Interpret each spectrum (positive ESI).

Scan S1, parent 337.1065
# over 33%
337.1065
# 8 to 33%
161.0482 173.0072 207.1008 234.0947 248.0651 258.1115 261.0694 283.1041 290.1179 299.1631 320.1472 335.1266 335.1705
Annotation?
Tentative composition C20H17O5+. A better scan would help confirm this. Much of the strong signal is not assigned to this ion. Retention time: 4.0 min.

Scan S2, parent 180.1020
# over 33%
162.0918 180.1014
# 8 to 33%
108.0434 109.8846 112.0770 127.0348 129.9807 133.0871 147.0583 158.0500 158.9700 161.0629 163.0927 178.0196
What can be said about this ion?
Likely formula C10H13NO2 ([M+H]+, ion C10H14NO2+). (p = 0.88). Retention time: 4.0 min.
Peaks: 180.1014 = precursor | 162.0918 = C10H12NO+ | 112.0770 = C6H10NO+ | 108.0434 = C6H6NO+

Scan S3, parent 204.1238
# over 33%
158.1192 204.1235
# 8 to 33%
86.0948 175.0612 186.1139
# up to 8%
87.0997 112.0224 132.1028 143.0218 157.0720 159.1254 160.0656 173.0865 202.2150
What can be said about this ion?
The ion is C9H18NO4+. A better scan would help confirm this. Retention time: 4.0 min.

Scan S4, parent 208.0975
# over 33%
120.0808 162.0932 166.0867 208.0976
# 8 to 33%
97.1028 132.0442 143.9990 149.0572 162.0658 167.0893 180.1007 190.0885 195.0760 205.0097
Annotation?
The ion is C11H14NO3+. Likely class: Carboxylic acids and derivatives. (p = 0.92). Retention time: 4.0 min.
Peaks: 208.0976 = precursor | 166.0867 = C9H12NO2+ | 132.0442 = C8H6NO+ | 120.0808 = C8H10N+

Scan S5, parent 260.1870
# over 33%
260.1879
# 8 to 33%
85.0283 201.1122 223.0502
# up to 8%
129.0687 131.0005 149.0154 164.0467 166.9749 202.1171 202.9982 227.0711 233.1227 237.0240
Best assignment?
Tentative composition C13H26NO4+. (p = 0.89). Retention time: 4.1 min.
Peaks: 260.1879 = precursor | 201.1122 = C10H17O4+ | 85.0283 = C4H5O2+

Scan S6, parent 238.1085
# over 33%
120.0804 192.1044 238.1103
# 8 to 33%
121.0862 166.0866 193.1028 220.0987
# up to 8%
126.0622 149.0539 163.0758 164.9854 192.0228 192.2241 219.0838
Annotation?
The ion is C12H16NO4+. A better scan would help confirm this. Retention time: 4.2 min.

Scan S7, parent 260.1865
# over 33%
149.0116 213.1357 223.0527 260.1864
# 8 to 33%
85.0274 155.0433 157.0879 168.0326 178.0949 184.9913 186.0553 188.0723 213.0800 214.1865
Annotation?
Tentative composition C13H26NO4+. A better scan would help confirm this. Retention time: 4.2 min.

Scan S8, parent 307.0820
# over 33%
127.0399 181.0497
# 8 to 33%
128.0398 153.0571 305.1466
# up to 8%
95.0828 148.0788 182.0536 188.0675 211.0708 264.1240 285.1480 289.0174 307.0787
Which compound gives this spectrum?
Likely formula C15H14O7 ([M+H]+, ion C15H15O7+). (p = 0.78). Retention time: 4.2 min.
Peaks: 307.0787 = precursor | 181.0497 = C9H9O4+ | 127.0399 = C6H7O3+

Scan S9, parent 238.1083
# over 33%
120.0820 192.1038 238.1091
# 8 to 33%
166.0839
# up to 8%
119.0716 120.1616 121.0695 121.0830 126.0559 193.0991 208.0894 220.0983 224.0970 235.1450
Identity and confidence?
[M+H]+ of C12H15NO4; best candidate, uncertain: N-lactoyl-phenylalanine, CC(O)C(=O)NC(Cc1ccccc1)C(=O)O. A better scan would help confirm this. (p = 0.57). Retention time: 4.2 min.
Peaks: 238.1091 = precursor | 220.0983 = C12H14NO3+ | 126.0559 = C6H8NO2+ | 120.0820 = C8H10N+
Structure candidates for C12H15NO4 [M+H]+, most likely first: 0.57 N-lactoyl-phenylalanine, CC(O)C(=O)NC(Cc1ccccc1)C(=O)O | 0.06 3-hydroxypropionyl phenylalanine, O=C(CCO)NC(Cc1ccccc1)C(=O)O | 0.37 none of these

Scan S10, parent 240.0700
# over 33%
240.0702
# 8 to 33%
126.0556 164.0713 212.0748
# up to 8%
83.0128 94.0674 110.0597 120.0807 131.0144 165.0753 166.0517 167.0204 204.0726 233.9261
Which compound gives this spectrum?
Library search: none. Candidate ion formulas, none certain: C11H14NO3S+ (score 0.17, explains 45%). Mass differences fit CO to 212.0748. Low-mass fragments fit 120.0807 C8H10N+, 83.0128 C4H3O2+. Retention time: 4.2 min.

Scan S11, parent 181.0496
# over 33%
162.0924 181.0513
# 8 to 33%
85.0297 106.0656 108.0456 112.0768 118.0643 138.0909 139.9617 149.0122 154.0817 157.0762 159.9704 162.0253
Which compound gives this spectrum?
Tentative composition C9H9O4+. A better scan would help confirm this. Retention time: 4.3 min.

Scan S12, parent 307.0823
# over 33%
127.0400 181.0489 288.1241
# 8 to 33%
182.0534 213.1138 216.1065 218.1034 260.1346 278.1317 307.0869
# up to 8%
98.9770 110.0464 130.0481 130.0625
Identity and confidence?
Tentative composition C15H15O7+. (p = 0.59). Retention time: 4.3 min.
Peaks: 181.0489 = C9H9O4+ | 127.0400 = C6H7O3+

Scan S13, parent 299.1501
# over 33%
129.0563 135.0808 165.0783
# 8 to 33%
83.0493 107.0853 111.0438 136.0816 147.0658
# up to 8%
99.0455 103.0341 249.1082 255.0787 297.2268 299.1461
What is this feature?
Likely formula C15H22O6 ([M+H]+, ion C15H23O6+). A better scan would help confirm this. (p = 0.80). Retention time: 4.3 min.
Peaks: 299.1461 = precursor | 147.0658 = C6H11O4+ | 135.0808 = C9H11O+ | 111.0438 = C6H7O2+ | 107.0853 = C8H11+ | 83.0493 = C5H7O+

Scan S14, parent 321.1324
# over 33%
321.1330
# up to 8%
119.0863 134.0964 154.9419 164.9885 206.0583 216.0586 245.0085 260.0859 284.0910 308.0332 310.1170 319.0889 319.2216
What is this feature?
The ion is C15H22NaO6+. This ion alone may not settle the call. Retention time: 4.4 min.

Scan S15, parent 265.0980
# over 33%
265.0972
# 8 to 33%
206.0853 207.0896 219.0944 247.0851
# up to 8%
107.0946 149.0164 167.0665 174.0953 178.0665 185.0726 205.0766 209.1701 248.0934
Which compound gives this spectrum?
The ion is C16H13N2O2+. A better scan would help confirm this. Retention time: 4.4 min.

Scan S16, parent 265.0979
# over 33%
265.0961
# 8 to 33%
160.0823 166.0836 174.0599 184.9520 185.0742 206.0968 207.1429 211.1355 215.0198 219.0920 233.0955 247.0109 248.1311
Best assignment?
Tentative composition C16H13N2O2+. Much of the strong signal is not assigned to this ion. Retention time: 4.4 min.

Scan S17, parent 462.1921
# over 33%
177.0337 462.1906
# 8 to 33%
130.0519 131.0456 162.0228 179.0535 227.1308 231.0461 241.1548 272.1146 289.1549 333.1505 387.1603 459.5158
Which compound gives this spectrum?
Likely formula C19H31N3O8S ([M+H]+, ion C19H32N3O8S+). A better scan would help confirm this. (p = 0.80). Retention time: 4.5 min.
Peaks: 462.1906 = precursor | 387.1603 = C17H27N2O6S+ | 333.1505 = C14H25N2O5S+ | 289.1549 = C16H21N2O3+ | 241.1548 = C12H21N2O3+ | 227.1308 = C15H17NO+• | 179.0535 = C10H11OS+ | 162.0228 = C5H8NO3S+ | 131.0456 = C4H7N2O3+ | 130.0519 = C8H6N2+•

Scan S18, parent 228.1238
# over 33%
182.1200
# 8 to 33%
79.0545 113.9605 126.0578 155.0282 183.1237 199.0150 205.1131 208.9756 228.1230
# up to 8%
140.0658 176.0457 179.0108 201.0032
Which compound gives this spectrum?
The ion is C11H18NO4+. A better scan would help confirm this. Retention time: 4.5 min.

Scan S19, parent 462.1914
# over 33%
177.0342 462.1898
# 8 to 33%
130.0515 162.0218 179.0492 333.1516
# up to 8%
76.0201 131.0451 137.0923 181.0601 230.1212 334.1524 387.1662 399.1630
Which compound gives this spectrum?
Likely formula C19H31N3O8S ([M+H]+, ion C19H32N3O8S+). A better scan would help confirm this. (p = 0.79). Retention time: 4.5 min.
Peaks: 462.1898 = precursor | 230.1212 = C11H20NO2S+ | 181.0601 = C8H9N2O3+ | 162.0218 = C5H8NO3S+ | 137.0923 = C4H13N2O3+ | 131.0451 = C4H7N2O3+ | 130.0515 = C8H6N2+•

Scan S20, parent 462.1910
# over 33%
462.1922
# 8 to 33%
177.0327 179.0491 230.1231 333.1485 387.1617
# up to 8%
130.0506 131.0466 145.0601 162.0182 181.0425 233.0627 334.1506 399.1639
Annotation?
Tentative composition C19H32N3O8S+. (p = 0.57). Retention time: 4.5 min.
Peaks: 462.1922 = precursor | 399.1639 = C17H25N3O8+• | 387.1617 = C17H27N2O6S+ | 333.1485 = C14H25N2O5S+ | 233.0627 = C13H13O2S+ | 230.1231 = C11H20NO2S+ | 181.0425 = C8H9N2OS+ | 145.0601 = C5H9N2O3+ | 131.0466 = C4H7N2O3+ | 130.0506 = C5H8NO3+

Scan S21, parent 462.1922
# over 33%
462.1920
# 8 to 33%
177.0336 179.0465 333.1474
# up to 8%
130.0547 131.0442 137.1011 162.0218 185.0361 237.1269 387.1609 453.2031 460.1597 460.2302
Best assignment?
Likely formula C19H31N3O8S ([M+H]+, ion C19H32N3O8S+). A better scan would help confirm this. (p = 0.79). Retention time: 4.6 min.
Peaks: 462.1920 = precursor | 387.1609 = C17H27N2O6S+ | 333.1474 = C14H25N2O5S+ | 179.0465 = C8H7N2O3+ | 162.0218 = C5H8NO3S+ | 131.0442 = C4H7N2O3+

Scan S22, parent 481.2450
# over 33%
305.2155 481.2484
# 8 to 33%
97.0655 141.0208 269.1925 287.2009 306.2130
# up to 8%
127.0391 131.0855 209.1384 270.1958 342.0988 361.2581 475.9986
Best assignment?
Tentative composition C25H37O9+. A better scan would help confirm this. Retention time: 4.6 min.

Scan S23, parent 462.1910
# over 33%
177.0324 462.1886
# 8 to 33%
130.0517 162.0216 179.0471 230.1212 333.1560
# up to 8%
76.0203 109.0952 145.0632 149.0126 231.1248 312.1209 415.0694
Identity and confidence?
Likely formula C19H31N3O8S ([M+H]+, ion C19H32N3O8S+). A better scan would help confirm this. (p = 0.80). Retention time: 4.6 min.
Peaks: 462.1886 = precursor | 333.1560 = C15H25O8+ | 231.1248 = C11H19O5+ | 230.1212 = C11H20NO2S+ | 177.0324 = C5H9N2O3S+ | 162.0216 = C5H8NO3S+ | 145.0632 = C8H7N3+• | 130.0517 = C8H6N2+•

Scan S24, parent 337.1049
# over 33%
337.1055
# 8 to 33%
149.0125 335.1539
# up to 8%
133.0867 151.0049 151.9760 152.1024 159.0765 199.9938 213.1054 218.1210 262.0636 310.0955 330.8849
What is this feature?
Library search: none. Formula: undetermined. Mass differences fit HCN to 310.0955. Retention time: 4.6 min.

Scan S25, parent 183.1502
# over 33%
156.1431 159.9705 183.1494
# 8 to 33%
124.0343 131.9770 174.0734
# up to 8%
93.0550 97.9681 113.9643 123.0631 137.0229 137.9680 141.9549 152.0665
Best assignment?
The ion is C10H19N2O+. A better scan would help confirm this. Retention time: 4.7 min.

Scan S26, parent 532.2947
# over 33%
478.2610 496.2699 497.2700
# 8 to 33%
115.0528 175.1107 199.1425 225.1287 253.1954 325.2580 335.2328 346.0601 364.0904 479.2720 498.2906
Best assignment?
Tentative composition C26H46NO8S+. (p = 0.59). Retention time: 4.7 min.
Peaks: 496.2699 = C26H42NO6S+ | 478.2610 = C26H40NO5S+ | 325.2580 = C20H37OS+ | 253.1954 = C19H25+ | 225.1287 = C16H17O+ | 175.1107 = C12H15O+

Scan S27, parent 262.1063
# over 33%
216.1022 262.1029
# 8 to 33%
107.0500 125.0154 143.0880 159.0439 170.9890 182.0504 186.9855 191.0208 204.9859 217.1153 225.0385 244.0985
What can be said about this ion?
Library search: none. Candidate ion formulas, none certain: C14H16NO4+ (score 0.85, explains 33%). If right, neutral C14H15NO4, [M+H]+. If C14H16NO4+: peaks explained: 244.0985 C14H14NO3+, 216.1022 C13H14NO2+, 159.0439 C10H7O2+, 107.0500 C7H7O+. Mass differences fit CH2O2 to 216.1022. Retention time: 4.7 min.

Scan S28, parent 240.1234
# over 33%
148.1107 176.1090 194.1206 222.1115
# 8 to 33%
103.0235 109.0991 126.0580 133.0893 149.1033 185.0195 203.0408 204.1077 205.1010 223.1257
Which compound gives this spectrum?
Likely formula C12H17NO4 ([M+H]+, ion C12H18NO4+). Retention time: 4.7 min.

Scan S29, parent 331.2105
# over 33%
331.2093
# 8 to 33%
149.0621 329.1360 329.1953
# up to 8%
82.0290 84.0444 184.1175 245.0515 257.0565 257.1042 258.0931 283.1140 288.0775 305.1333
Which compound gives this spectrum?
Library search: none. Formula: undetermined. Low-mass fragments fit 84.0444 C4H6NO+, 82.0290 C4H4NO+. Retention time: 4.8 min.

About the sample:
Source: Mus musculus
Instrument: maXis
Treatment: poly I:C, no Streptococcus
Material: liver
Title: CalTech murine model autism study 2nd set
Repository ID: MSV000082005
